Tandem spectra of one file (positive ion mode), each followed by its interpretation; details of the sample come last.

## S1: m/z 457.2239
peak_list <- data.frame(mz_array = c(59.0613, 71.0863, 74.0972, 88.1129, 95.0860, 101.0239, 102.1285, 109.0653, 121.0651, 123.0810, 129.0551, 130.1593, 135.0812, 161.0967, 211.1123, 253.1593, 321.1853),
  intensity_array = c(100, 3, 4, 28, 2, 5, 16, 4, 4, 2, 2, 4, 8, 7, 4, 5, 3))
Composition C26H33O7+; not identified further. Another ion of the same compound would help confirm this. Some main peaks are unassigned, so the spectrum may be mixed. tR 111 s.

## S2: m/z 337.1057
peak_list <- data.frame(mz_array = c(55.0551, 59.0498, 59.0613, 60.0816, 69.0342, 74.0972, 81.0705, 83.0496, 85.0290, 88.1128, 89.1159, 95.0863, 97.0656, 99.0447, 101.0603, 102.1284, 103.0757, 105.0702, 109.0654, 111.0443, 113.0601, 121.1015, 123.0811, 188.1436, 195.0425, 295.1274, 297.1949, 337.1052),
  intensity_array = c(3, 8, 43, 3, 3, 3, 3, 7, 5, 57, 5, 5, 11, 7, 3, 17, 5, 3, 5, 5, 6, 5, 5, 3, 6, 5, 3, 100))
Ion formula probably C15H22KO6+. Another ion of the same compound would help confirm this. tR 111 s.

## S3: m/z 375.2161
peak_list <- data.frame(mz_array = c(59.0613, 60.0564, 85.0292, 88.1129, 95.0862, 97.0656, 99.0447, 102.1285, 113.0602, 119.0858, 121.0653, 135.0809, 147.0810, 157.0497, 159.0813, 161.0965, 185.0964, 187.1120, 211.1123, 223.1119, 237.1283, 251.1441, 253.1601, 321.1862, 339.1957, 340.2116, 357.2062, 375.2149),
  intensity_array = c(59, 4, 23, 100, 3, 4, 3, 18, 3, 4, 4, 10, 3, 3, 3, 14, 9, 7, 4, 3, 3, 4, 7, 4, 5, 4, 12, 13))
Composition C22H31O5+; not identified further. Some main peaks are unassigned, so the spectrum may be mixed. tR 109 s.

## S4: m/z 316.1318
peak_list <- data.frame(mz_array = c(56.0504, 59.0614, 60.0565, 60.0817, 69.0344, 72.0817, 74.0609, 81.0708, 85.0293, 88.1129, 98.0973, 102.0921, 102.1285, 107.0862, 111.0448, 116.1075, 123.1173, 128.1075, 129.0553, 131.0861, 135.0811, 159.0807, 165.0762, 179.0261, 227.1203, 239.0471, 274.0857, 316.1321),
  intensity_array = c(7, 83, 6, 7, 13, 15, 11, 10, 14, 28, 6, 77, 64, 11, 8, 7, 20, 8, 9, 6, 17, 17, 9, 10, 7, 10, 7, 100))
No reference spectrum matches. No confident formula. Small ions: 131.0861 C10H11+, 123.1173 C9H15+, 107.0862 C8H11+, 102.1285 C6H16N+, 98.0973 C6H12N+, 88.1129 C5H14N+, 85.0293 C4H5O2+, 81.0708 C6H9+, 74.0609 C3H8NO+, 72.0817 C4H10N+, 60.0817 C3H10N+, 59.0614 C2H7N2+, 56.0504 C3H6N+. Possible markers: 85.0293 (the acylcarnitine marker). tR 109 s.

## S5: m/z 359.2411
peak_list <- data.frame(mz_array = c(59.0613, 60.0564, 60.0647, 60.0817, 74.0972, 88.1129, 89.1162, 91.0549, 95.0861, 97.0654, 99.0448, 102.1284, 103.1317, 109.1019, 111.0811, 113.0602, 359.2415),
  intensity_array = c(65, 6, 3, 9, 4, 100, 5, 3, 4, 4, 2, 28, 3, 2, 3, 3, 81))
Composition C17H36NaO6+; not identified further. Another ion of the same compound would help confirm this. Some main peaks are unassigned, so the spectrum may be mixed. tR 109 s.

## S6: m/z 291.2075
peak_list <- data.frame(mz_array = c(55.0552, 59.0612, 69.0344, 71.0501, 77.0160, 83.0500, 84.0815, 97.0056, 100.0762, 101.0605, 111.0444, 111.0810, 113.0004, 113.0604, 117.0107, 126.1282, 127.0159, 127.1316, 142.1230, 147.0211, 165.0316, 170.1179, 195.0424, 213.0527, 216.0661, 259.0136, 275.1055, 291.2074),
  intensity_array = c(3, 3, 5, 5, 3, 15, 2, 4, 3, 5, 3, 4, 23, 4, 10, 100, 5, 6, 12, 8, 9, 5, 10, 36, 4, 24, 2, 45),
  ion = c(NA, NA, "C4H5O+", "C4H7O+", NA, "C5H7O+", NA, NA, NA, "C5H9O2+ (loss of C12H18N2)", NA, "C7H11O+ (loss of C10H16N2O)", NA, NA, NA, "C8H16N+ (loss of C9H11NO2)", NA, NA, "C8H16NO+ (loss of C9H11NO)", NA, NA, "C9H16NO2+ (loss of C8H11N)", NA, NA, NA, NA, NA, "precursor"))
C17H27N2O2+; most likely C17H26N2O2 as [M+H]+. No structure assigned. tR 111 s.

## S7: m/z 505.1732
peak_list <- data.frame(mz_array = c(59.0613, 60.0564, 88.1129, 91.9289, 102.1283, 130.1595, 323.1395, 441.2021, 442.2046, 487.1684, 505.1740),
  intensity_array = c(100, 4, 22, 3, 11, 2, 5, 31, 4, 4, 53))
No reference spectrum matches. No confident formula. Small ions: 102.1283 C6H16N+, 88.1129 C5H14N+, 59.0613 C2H7N2+. tR 111 s.

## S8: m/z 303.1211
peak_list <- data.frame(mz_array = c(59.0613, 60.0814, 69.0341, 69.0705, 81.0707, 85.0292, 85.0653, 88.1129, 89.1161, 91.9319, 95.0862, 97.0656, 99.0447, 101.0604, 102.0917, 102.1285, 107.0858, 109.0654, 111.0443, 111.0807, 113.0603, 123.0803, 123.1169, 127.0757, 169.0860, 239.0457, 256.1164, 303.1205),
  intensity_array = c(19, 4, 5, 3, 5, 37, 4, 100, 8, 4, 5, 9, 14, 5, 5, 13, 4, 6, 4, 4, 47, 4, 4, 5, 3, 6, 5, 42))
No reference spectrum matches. No confident formula. Small ions: 102.1285 C6H16N+, 95.0862 C7H11+, 88.1129 C5H14N+, 85.0292 C4H5O2+, 81.0707 C6H9+, 59.0613 C2H7N2+. Possible markers: 85.0292 (the acylcarnitine marker). tR 112 s.

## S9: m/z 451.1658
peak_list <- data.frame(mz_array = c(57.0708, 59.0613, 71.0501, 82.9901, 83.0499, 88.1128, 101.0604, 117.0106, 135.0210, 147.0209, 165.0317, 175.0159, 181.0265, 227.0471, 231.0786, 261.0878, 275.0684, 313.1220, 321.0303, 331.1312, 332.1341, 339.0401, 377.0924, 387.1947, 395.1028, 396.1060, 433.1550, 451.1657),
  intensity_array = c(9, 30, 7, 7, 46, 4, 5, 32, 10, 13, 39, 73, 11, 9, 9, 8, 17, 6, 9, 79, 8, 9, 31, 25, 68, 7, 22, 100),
  ion = c("C4H9+", NA, "C4H7O+", "H4O3P+", "C5H7O+", NA, "C5H9O2+", NA, "C4H8O3P+", "C5H8O3P+", "C5H10O4P+", "C6H8O4P+", "C5H10O5P+", "C10H12O4P+", "C10H16O4P+", NA, NA, "C15H22O5P+ (loss of C4H11O3P)", "C11H15O7P2+ (loss of C8H18O)", NA, NA, "C11H17O8P2+ (loss of C8H16)", "C15H23O7P2+ (loss of C4H10O)", NA, "C15H25O8P2+ (loss of C4H8)", NA, "C19H31O7P2+ (loss of H2O)", "precursor"))
Ion formula probably C19H33O8P2+. tR 112 s.

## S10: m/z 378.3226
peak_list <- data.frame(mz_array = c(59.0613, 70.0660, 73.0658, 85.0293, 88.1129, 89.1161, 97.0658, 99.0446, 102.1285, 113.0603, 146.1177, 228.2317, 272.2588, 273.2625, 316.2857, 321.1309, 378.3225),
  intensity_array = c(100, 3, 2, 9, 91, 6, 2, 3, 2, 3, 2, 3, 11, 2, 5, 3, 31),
  ion = c(NA, NA, NA, "C4H5O2+", "C5H14N+", NA, NA, NA, NA, NA, NA, NA, "C16H34NO2+ (loss of C4H10O3)", NA, "C18H38NO3+ (loss of C2H6O2)", NA, "precursor"))
Composition C20H44NO5+; not identified further. Likely class: Organonitrogen compounds. A better scan would help confirm this. tR 113 s.

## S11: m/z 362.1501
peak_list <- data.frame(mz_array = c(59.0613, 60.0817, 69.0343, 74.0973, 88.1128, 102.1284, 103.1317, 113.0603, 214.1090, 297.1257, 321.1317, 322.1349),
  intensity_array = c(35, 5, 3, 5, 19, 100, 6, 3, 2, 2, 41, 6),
  ion = c("C2H7N2+", "C3H10N+", NA, "C4H12N+", "C5H14N+", "C6H16N+", NA, NA, NA, NA, NA, NA))
Tentatively Levofloxacin, CC1COc2c(N3CCN(C)CC3)c(F)cc3c(=O)c(C(=O)O)cn1c23 (C18H20FN3O4, [M+H]+). Likely class: Quinolines and derivatives. A better scan would help confirm this. tR 109 s.
Structure candidates for C18H20FN3O4 [M+H]+, most likely first: 0.70 Levofloxacin, CC1COc2c(N3CCN(C)CC3)c(F)cc3c(=O)c(C(=O)O)cn1c23; 0.03 COc1c(N2CCNCC2)c(F)cc2c(=O)c(C(=O)O)cn(C3CC3)c12; 0.03 CC1COc2c(F)c(N3CCN(C)CC3)cc3c(=O)c(C(=O)O)cn1c23; 0.03 CC1C(C(=O)O)Oc2c(N3CCN(C)CC3)c(F)cc3c(=O)ccn1c23; 0.21 other

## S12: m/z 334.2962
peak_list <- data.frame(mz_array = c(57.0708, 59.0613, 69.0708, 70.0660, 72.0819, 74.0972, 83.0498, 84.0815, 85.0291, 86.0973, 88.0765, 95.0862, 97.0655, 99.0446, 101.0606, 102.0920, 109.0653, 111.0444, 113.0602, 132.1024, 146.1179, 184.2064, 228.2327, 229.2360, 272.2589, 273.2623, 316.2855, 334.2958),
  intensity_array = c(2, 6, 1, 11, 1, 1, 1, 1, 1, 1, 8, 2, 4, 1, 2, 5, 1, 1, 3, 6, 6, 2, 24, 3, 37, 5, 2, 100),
  ion = c("C4H9+", NA, NA, "C4H8N+", NA, NA, NA, NA, NA, NA, "C4H10NO+", "C7H11+", "C6H9O+", NA, "C5H9O2+", "C5H12NO+", NA, NA, "C6H9O2+", "C6H14NO2+", "C7H16NO2+ (loss of C11H24O2)", "C12H26N+ (loss of C6H14O4)", "C14H30NO+ (loss of C4H10O3)", NA, "C16H34NO2+ (loss of C2H6O2)", NA, "C18H38NO3+ (loss of H2O)", "precursor"))
[M+H]+ of C18H39NO4; a weak lead is 2-[2-[decyl-[2-(2-hydroxyethoxy)ethyl]amino]ethoxy]ethanol, CCCCCCCCCCN(CCOCCO)CCOCCO or something close to it. Likely class: Organonitrogen compounds. tR 112 s.
Structure candidates for C18H39NO4 [M+H]+, most likely first: 0.62 2-[2-[decyl-[2-(2-hydroxyethoxy)ethyl]amino]ethoxy]ethanol, CCCCCCCCCCN(CCOCCO)CCOCCO; 0.38 other

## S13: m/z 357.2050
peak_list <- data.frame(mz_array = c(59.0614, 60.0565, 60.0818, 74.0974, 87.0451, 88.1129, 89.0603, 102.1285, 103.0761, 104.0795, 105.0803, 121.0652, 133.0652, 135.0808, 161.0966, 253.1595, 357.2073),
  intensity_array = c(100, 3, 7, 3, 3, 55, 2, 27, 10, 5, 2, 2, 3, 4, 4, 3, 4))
Ion formula probably C22H29O4+. Another ion of the same compound would help confirm this. Some main peaks are unassigned, so the spectrum may be mixed. tR 110 s.

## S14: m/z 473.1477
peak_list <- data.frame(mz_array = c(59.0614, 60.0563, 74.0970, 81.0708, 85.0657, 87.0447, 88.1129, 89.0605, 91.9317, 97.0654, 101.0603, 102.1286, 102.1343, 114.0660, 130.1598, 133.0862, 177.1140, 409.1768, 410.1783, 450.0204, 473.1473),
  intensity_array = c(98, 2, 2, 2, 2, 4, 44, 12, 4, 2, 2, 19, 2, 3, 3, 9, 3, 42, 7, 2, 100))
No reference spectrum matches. No confident formula. Small ions: 102.1286 C6H16N+, 89.0605 C4H9O2+, 88.1129 C5H14N+, 59.0614 C2H7N2+. tR 109 s.

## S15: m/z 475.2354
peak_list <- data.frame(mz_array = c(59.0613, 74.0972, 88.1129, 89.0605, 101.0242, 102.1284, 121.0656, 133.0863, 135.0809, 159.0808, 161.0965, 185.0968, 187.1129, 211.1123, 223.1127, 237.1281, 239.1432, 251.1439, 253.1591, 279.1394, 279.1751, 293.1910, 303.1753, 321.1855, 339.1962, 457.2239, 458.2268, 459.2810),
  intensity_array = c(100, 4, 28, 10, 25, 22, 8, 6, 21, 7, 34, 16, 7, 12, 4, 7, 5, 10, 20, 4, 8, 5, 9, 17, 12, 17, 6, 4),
  ion = c(NA, NA, NA, "C4H9O2+", "C4H5O3+", NA, "C8H9O+", "C6H13O3+", "C9H11O+", "C11H11O+", "C11H13O+", "C13H13O+", "C13H15O+", "C15H15O+", "C16H15O+", "C17H17O+", "C17H19O+", "C18H19O+", "C18H21O+", "C19H19O2+ (loss of C7H16O6)", "C20H23O+ (loss of C6H12O7)", "C21H25O+ (loss of C5H10O7)", NA, "C22H25O2+ (loss of C4H10O6)", "C22H27O3+ (loss of C4H8O5)", "C26H33O7+ (loss of H2O)", NA, NA))
Tentatively Methylprednisolone hemisuccinate, CC1CC2C(C(O)CC3(C)C2CCC3(O)C(=O)COC(=O)CCC(=O)O)C2(C)C=CC(=O)C=C12 (C26H34O8, [M+H]+). Likely class: Steroids and steroid derivatives. tR 110 s.
Structure candidates for C26H34O8 [M+H]+, most likely first: 0.54 Methylprednisolone hemisuccinate, CC1CC2C(C(O)CC3(C)C2CCC3(O)C(=O)COC(=O)CCC(=O)O)C2(C)C=CC(=O)C=C12; 0.10 CC1CC2C(C(OC(=O)CCC(=O)O)CC3(C)C2CCC3(O)C(=O)CO)C2(C)C=CC(=O)C=C12; 0.09 CC1CC2C(C(O)CC3(C)C2CCC3(OC(=O)CCC(=O)O)C(=O)CO)C2(C)C=CC(=O)C=C12; 0.04 CC1=CC(=O)C=C2CCC3C(C(O)CC4(C)C3CCC4(O)C(=O)COC(=O)CCC(=O)O)C12C; 0.23 other

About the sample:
Organism or sample type: Homo sapiens
Acquired on: Q-Exactive
Preparation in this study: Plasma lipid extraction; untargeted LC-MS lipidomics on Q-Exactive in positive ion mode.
Method: positive mode LC-MS, Q-Exactive
Material: plasma
Clinical group: early-stage lung cancer
Title: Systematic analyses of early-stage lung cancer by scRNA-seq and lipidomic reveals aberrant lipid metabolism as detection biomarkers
